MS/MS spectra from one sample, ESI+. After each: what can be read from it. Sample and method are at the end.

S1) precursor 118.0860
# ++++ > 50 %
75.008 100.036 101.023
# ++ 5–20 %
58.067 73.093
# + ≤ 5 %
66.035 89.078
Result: Tentative composition C5H12NO2+. This scan alone may not settle the call. Some main peaks are unassigned, so the spectrum may be mixed. Elutes at 5.6 min.

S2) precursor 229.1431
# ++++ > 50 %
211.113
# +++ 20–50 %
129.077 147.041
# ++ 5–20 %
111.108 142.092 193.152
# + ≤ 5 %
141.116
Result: Ion formula C12H21O4+; adduct and structure open. This scan alone may not settle the call. Some main peaks are unassigned, so the spectrum may be mixed. Elutes at 5.6 min.

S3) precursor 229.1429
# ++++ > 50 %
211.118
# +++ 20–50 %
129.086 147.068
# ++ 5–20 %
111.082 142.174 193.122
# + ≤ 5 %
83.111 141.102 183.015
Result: Tentative composition C12H21O4+. This scan alone may not settle the call. Some main peaks are unassigned, so the spectrum may be mixed. Elutes at 5.7 min.

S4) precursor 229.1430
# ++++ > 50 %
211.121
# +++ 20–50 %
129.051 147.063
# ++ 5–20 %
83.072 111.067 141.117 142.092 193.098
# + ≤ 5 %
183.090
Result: Ion formula C12H21O4+; adduct and structure open. This scan alone may not settle the call. Some main peaks are unassigned, so the spectrum may be mixed. Elutes at 5.7 min.

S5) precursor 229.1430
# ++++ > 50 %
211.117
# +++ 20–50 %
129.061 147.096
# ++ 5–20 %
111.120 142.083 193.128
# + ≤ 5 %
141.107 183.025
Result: Tentative composition C12H21O4+. This scan alone may not settle the call. Some main peaks are unassigned, so the spectrum may be mixed. Elutes at 5.7 min.

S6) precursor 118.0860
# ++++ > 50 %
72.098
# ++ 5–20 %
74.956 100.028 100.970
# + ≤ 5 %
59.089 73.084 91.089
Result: Tentative composition C5H12NO2+. Some main peaks are unassigned, so the spectrum may be mixed. Elutes at 5.7 min.

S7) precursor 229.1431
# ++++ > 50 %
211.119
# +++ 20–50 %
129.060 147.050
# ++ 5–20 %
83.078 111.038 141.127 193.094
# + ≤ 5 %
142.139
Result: Tentative composition C12H21O4+. This scan alone may not settle the call. Some main peaks are unassigned, so the spectrum may be mixed. Elutes at 5.6 min.

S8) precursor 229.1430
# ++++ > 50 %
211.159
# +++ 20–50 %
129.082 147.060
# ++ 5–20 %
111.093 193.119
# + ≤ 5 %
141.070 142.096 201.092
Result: Tentative composition C12H21O4+. This scan alone may not settle the call. Some main peaks are unassigned, so the spectrum may be mixed. Elutes at 5.6 min.

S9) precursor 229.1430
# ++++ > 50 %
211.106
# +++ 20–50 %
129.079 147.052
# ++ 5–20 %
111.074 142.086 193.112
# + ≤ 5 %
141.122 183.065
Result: Ion formula C12H21O4+; adduct and structure open. This scan alone may not settle the call. Some main peaks are unassigned, so the spectrum may be mixed. Elutes at 5.6 min.

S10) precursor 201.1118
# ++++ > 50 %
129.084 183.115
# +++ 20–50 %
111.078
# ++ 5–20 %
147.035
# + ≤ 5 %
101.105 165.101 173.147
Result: Tentative composition C10H17O4+. This scan alone may not settle the call. Some main peaks are unassigned, so the spectrum may be mixed. Elutes at 5.5 min.

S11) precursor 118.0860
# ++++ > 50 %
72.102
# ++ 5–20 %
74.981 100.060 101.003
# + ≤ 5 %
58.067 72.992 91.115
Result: Tentative composition C5H12NO2+. Some main peaks are unassigned, so the spectrum may be mixed. Elutes at 5.5 min.

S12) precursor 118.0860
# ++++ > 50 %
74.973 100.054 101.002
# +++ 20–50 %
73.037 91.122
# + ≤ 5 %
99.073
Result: Tentative composition C5H12NO2+. This scan alone may not settle the call. Some main peaks are unassigned, so the spectrum may be mixed. Elutes at 5.6 min.

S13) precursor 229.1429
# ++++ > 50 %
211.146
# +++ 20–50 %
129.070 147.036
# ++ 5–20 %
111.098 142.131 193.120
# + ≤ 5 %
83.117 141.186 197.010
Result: Tentative composition C12H21O4+. This scan alone may not settle the call. Some main peaks are unassigned, so the spectrum may be mixed. Elutes at 5.7 min.

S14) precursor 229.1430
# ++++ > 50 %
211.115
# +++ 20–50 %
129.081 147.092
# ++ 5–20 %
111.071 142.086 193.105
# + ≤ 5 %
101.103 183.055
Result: Ion formula C12H21O4+; adduct and structure open. This scan alone may not settle the call. Some main peaks are unassigned, so the spectrum may be mixed. Elutes at 5.6 min.

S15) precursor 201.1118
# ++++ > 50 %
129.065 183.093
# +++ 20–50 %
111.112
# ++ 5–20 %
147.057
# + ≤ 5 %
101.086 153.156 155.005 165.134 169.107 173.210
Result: Tentative composition C10H17O4+. This scan alone may not settle the call. Some main peaks are unassigned, so the spectrum may be mixed. Elutes at 5.6 min.

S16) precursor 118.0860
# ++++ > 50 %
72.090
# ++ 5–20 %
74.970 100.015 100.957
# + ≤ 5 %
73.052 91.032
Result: Tentative composition C5H12NO2+. Some main peaks are unassigned, so the spectrum may be mixed. Elutes at 5.6 min.

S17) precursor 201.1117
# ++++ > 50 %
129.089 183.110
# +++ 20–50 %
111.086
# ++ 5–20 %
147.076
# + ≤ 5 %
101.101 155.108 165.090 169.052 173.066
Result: Tentative composition C10H17O4+. The call may need more than this one scan. Some main peaks are unassigned, so the spectrum may be mixed. Elutes at 5.7 min.

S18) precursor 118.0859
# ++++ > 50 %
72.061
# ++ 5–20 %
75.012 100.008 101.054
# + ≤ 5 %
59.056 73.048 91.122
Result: Tentative composition C5H12NO2+. Some main peaks are unassigned, so the spectrum may be mixed. Elutes at 5.7 min.

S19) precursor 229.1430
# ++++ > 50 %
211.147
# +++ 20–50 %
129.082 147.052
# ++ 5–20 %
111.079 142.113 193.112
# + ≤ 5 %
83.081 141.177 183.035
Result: Ion formula C12H21O4+; adduct and structure open. This scan alone may not settle the call. Some main peaks are unassigned, so the spectrum may be mixed. Elutes at 5.7 min.

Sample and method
Species: Homo sapiens
Acquired on: LTQ Orbitrap Velos (Thermo Scientific)
Preparation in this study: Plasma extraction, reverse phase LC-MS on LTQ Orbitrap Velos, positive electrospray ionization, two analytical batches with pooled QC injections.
Run details: material: maternal plasma
Project: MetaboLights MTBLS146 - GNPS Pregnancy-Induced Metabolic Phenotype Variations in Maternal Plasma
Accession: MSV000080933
